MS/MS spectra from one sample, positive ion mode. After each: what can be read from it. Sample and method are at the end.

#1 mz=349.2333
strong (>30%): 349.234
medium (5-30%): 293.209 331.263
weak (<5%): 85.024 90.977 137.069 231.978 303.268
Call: Best ion formula, uncertain: C19H34NaO4+. A better scan would help confirm this. RT = 6.8 min

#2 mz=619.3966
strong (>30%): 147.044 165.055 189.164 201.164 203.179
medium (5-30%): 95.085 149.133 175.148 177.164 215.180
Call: Peaks explained: 203.179 C15H23+, 201.164 C15H21+, 165.055 C9H9O3+, 147.044 C9H7O2+. Tentatively 3-O-cis-Coumaroylmaslinic acid, CC1(C)CCC2(C(=O)O)CCC3(C)C(=CCC4C5(C)CC(O)C(OC(=O)C=Cc6ccc(O)cc6)C(C)(C)C5CCC43C)C2C1 or a related isomer (C39H54O6, [M+H]+). RT = 7.9 min.
Chance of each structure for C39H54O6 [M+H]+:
3-O-cis-Coumaroylmaslinic acid, CC1(C)CCC2(C(=O)O)CCC3(C)C(=CCC4C5(C)CC(O)C(OC(=O)C=Cc6ccc(O)cc6)C(C)(C)C5CCC43C)C2C1 17%
CC1CCC2(C(=O)O)CCC3(C)C(=CCC4C5(C)CC(O)C(OC(=O)C=Cc6ccc(O)cc6)C(C)(C)C5CCC43C)C2C1C 9%
not listed 74%

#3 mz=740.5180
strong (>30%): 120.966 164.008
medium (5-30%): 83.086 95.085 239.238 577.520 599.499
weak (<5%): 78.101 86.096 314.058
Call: Fragments: 599.499 C37H68NaO4+, 577.520 C37H69O4+, 164.008 C2H8NNaO4P+, 95.085 C7H11+, 86.096 C5H12N+, 83.086 C6H11+. Composition C39H76NNaO8P+; not identified further. Class: Glycerophospholipids. RT = 8.2 min

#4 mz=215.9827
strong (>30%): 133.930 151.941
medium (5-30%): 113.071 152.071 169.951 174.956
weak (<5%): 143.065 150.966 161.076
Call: Reads as inorganic or metal-containing ion. RT = 7.4 min

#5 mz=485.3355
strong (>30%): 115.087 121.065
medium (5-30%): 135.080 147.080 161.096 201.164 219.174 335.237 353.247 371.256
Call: Assigned ions: 335.237 C24H31O+, 219.174 C15H23O+, 161.096 C11H13O+, 147.080 C10H11O+, 121.065 C8H9O+, 115.087 C5H11N2O+. Best ion formula, uncertain: C29H45N2O4+. RT = 6.8 min

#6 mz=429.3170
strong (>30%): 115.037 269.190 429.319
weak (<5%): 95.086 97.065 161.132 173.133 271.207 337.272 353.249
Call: Best ion formula, uncertain: C22H46NaO6+. A better scan would help confirm this. RT = 7.8 min

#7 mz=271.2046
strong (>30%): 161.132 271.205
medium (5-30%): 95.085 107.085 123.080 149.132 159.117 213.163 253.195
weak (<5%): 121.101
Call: Composition C19H27O+; not identified further. A better scan would help confirm this. RT = 7.6 min

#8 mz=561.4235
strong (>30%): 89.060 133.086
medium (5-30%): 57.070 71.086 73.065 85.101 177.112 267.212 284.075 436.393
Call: By mass alone: 133.086 C6H13O3+, 89.060 C4H9O2+, 85.101 C6H13+, 73.065 C4H9O+, 71.086 C5H11+, 57.070 C4H9+. Possible markers: 133.086 (polyethylene glycol unit), 89.060 (polyethylene glycol unit). RT = 7.0 min

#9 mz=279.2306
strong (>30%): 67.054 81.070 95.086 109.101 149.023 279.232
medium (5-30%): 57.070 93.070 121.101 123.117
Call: Fragment formulas: 109.101 C8H13+, 95.086 C7H11+, 81.070 C6H9+. Composition C18H31O2+; not identified further. Class: Fatty Acyls. RT = 7.5 min

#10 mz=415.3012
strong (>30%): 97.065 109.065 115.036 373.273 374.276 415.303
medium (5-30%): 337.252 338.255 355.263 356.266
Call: Best ion formula, uncertain: C21H44NaO6+. A better scan would help confirm this. RT = 7.2 min

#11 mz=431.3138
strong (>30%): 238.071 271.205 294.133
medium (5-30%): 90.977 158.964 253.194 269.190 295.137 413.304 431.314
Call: Fragment formulas: 413.304 C27H41O3+, 271.205 C19H27O+, 269.190 C19H25O+. Composition C27H43O4+; not identified further. RT = 8.3 min

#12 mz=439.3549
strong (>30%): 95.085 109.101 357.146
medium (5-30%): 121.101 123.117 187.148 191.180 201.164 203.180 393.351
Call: Peaks explained: 187.148 C14H19+, 121.101 C9H13+, 109.101 C8H13+, 95.085 C7H11+. Ion C30H47O2+, likely [M+H]+ of C30H46O2; structure open. RT = 8.2 min

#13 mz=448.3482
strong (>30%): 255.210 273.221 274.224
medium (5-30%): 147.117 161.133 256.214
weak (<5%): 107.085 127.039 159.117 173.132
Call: Ion C28H47O4+, likely [M+H]+ of C28H46O4; structure open. The selected precursor is its M+1 isotope peak. RT = 7.6 min

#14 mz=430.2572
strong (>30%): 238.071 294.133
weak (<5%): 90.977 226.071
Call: Main product ions: 294.133 C15H20NO5+, 238.071 C11H12NO5+. Ion C25H36NO5+, likely [M+H]+ of C25H35NO5; structure open. RT = 8.0 min

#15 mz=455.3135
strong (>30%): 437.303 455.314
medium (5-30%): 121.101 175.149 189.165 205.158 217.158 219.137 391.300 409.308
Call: Fragment formulas: 391.300 C28H39O+, 189.165 C14H21+. Composition C29H43O4+; not identified further. RT = 7.4 min

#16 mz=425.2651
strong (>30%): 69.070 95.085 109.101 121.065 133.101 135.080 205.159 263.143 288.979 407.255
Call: Mass differences fit H2O to 407.255. By mass alone: 135.080 C9H11O+, 133.101 C10H13+, 121.065 C8H9O+, 109.101 C8H13+, 95.085 C7H11+, 69.070 C5H9+. RT = 7.4 min

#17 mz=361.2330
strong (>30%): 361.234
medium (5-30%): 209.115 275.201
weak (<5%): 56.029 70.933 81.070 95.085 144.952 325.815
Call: Fragment formulas: 275.201 C18H27O2+, 209.115 C10H18NaO3+, 95.085 C7H11+. Best ion formula, uncertain: C20H34NaO4+. RT = 6.8 min

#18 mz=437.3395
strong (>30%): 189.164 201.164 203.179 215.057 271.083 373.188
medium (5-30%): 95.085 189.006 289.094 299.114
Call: Fragments: 203.179 C15H23+, 201.164 C15H21+, 189.164 C14H21+. Best ion formula, uncertain: C30H45O2+. Much of the strong signal is not assigned to this ion. RT = 7.9 min

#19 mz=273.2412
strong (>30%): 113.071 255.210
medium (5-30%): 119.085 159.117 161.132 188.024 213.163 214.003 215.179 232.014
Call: Composition C16H33O3+; not identified further. Another ion of the same compound would help confirm this. Much of the strong signal is not assigned to this ion. RT = 6.9 min

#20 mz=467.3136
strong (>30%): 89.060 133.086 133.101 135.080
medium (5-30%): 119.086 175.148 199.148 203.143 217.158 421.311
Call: Fragment formulas: 199.148 C15H19+, 175.148 C13H19+, 135.080 C9H11O+, 133.101 C10H13+. Ion C30H43O4+, likely [M+H]+ of C30H42O4; structure open. RT = 7.3 min

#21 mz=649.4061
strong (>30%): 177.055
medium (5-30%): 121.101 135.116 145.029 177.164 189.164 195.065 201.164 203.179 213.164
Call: Tentatively Eucalyptolic acid, COc1cc(C=CC(=O)OC2C(O)CC3(C)C(CCC4(C)C3CC=C3C5CC(C)(C)CCC5(C(=O)O)CCC34C)C2(C)C)ccc1O or a related isomer (C40H56O7, [M+H]+). Class: Prenol lipids. RT = 8.0 min

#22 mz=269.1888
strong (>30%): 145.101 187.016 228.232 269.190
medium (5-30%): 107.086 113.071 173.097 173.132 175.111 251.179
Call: Best ion formula, uncertain: C19H25O+. May be an in-source fragment. RT = 7.7 min

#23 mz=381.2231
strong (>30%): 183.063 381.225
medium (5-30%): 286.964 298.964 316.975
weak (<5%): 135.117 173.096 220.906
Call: Assigned ions: 183.063 C7H12NaO4+, 173.096 C12H13O+. Best ion formula, uncertain: C19H34NaO6+. RT = 6.7 min

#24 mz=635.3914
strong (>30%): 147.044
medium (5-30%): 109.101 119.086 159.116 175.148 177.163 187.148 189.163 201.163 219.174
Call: Tentatively 3-O-Coumaroylarjunolic acid, CC1(C)CCC2(C(=O)O)CCC3(C)C(=CCC4C5(C)CC(O)C(OC(=O)C=Cc6ccc(O)cc6)C(C)(CO)C5CCC43C)C2C1 or a related isomer (C39H54O7, [M+H]+). RT = 6.8 min.
Chance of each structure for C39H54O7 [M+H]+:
3-O-trans-p-coumaroyltormentic acid, CC1CCC2(C(=O)O)CCC3(C)C(=CCC4C5(C)CC(O)C(OC(=O)C=Cc6ccc(O)cc6)C(C)(C)C5CCC43C)C2C1(C)O 17%
3-O-Coumaroylarjunolic acid, CC1(C)CCC2(C(=O)O)CCC3(C)C(=CCC4C5(C)CC(O)C(OC(=O)C=Cc6ccc(O)cc6)C(C)(CO)C5CCC43C)C2C1 4%
CC1(C)CCC2(C(=O)O)CCC3(C)C(=CCC4C5(C)CC(O)C(O)C(C)(COC(=O)C=Cc6ccc(O)cc6)C5CCC43C)C2C1 4%
3-O-Coumaroylasiatic acid, CC1CCC2(C(=O)O)CCC3(C)C(=CCC4C5(C)CC(O)C(OC(=O)C=Cc6ccc(O)cc6)C(C)(CO)C5CCC43C)C2C1C 3%
not listed 72%

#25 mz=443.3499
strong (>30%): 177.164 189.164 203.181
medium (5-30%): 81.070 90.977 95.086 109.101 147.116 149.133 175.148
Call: Main product ions: 189.164 C14H21+, 177.164 C13H21+, 109.101 C8H13+. Ion C29H47O3+, likely [M+H]+ of C29H46O3; structure open. RT = 8.1 min

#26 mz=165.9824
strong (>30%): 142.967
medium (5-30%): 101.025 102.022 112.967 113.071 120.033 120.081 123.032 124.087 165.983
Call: No annotation. RT = 7.5 min

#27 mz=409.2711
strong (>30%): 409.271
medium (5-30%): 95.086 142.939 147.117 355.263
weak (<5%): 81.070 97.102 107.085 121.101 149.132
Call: Best ion formula, uncertain: C27H37O3+. Another ion of the same compound would help confirm this. RT = 6.7 min

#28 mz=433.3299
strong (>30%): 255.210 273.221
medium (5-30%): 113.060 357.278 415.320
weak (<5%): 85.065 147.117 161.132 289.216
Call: Fragment formulas: 415.320 C27H43O3+, 357.278 C24H37O2+, 273.221 C19H29O+, 255.210 C19H27+. Tentatively Barbourgenin, CC1C2C(CC3C4CCC5CC(O)CCC5(C)C4CCC32C)OC12CCC(CO)CO2 or a related isomer (C27H44O4, [M+H]+). RT = 8.2 min.
Chance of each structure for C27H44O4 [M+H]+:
Barbourgenin, CC1C2C(CC3C4CCC5CC(O)CCC5(C)C4CCC32C)OC12CCC(CO)CO2 5%
CC1C2C(CC3C4CCC5CC(O)CCC5(C)C4CCC32C)OC12CCC(C)(O)CO2 5%
CC1COC2(OC3CC4C5CCC6CC(O)CCC6(C)C5CCC4(C)C3C2C)C(O)C1 4%
CC1COC(C2(O)OC3CC4C5CCC6CC(O)CCC6(C)C5CCC4(C)C3C2C)C1 3%
not listed 83%

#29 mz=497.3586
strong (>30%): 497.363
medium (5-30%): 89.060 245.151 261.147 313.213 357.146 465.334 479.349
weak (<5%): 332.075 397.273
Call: Main product ions: 479.349 C30H48NaO3+, 465.334 C29H46NaO3+, 313.213 C19H30NaO2+, 261.147 C14H22NaO3+, 245.151 C14H22NaO2+. Best ion formula, uncertain: C30H50NaO4+. RT = 8.0 min

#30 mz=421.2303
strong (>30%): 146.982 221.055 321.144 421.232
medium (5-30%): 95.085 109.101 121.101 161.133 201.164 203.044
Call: Fragment formulas: 321.144 C12H27NaO6P+, 221.055 C6H15NaO5P+, 203.044 C6H13NaO4P+, 146.982 C2H5NaO4P+. [M+Na]+ of C18H39O7P, probably Tri(butoxyethyl)phosphate, CCCCOCCOP(=O)(OCCOCCCC)OCCOCCCC. Class: Organic phosphoric acids and derivatives. RT = 7.4 min.
Chance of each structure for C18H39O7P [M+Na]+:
Tri(butoxyethyl)phosphate, CCCCOCCOP(=O)(OCCOCCCC)OCCOCCCC 84%
tris[2-(2-methylpropoxy)ethyl] phosphate, CC(C)COCCOP(=O)(OCCOCC(C)C)OCCOCC(C)C 5%
not listed 11%

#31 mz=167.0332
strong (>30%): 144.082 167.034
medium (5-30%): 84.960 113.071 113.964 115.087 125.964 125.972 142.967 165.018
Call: Best ion formula, uncertain: C8H7O4+. May be an in-source fragment. RT = 7.3 min

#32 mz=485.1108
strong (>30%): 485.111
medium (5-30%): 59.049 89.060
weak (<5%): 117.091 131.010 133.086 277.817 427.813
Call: Best ion formula, uncertain: C23H21F3N2NaO3S+. Another ion of the same compound would help confirm this. RT = 8.3 min

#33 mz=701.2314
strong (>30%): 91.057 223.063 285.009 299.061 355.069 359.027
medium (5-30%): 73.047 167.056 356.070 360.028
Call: Reads as siloxane background ion. RT = 8.2 min

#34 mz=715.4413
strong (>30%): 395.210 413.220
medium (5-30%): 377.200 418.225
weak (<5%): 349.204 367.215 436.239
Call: Formula candidates: C40H64N2O7P+ (100% of fragment height). RT = 6.7 min

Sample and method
Organism listed for the study: Mammalia
Instrument: Q Exactive
Preparation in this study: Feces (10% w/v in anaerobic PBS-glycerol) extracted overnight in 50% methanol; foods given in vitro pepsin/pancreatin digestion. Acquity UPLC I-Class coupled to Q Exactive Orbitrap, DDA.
Method: LC-MS/MS, Q Exactive, DDA
Project: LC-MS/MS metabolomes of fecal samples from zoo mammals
Keywords: Feces
